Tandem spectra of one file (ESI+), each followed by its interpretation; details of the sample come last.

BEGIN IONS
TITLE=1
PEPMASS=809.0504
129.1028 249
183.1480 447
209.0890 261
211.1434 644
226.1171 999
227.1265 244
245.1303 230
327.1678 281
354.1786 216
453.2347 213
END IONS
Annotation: Fragments with one fitting formula: 129.1028 C6H13N2O+. No formula scored well. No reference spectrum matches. Elutes at 5.0 min.

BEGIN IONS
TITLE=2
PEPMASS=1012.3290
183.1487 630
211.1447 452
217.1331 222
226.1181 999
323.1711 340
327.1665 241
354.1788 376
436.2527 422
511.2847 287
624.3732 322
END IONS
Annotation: No formula scored well. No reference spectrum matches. Elutes at 5.0 min.

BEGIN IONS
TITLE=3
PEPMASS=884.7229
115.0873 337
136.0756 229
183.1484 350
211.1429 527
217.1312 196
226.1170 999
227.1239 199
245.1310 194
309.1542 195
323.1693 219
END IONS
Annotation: Fragments with one fitting formula: 115.0873 C5H11N2O+. No formula scored well. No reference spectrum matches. Elutes at 5.0 min.

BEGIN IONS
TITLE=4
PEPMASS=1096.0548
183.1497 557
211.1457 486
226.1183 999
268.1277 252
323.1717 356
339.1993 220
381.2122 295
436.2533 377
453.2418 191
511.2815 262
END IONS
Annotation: No formula scored well. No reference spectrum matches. Elutes at 5.2 min.

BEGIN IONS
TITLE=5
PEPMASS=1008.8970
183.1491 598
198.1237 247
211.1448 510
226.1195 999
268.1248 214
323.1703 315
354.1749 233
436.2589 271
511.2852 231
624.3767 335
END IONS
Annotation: Ion formula probably C65H118NO6+. Elutes at 5.2 min.

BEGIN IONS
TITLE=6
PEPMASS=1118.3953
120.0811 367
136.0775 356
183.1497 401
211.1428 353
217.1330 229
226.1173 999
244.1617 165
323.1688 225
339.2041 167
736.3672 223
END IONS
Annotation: Fragments with one fitting formula: 120.0811 C8H10N+. No formula scored well. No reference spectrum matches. Elutes at 5.3 min.

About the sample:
Sample origin: Homo sapiens
Instrument: maXis
This injection: clinical group: healthy; extract: methanol-water (4:1); method: positive ESI, C18 RP-UPLC, maXis Impact, 5 uL injection; material: breast milk
Accession: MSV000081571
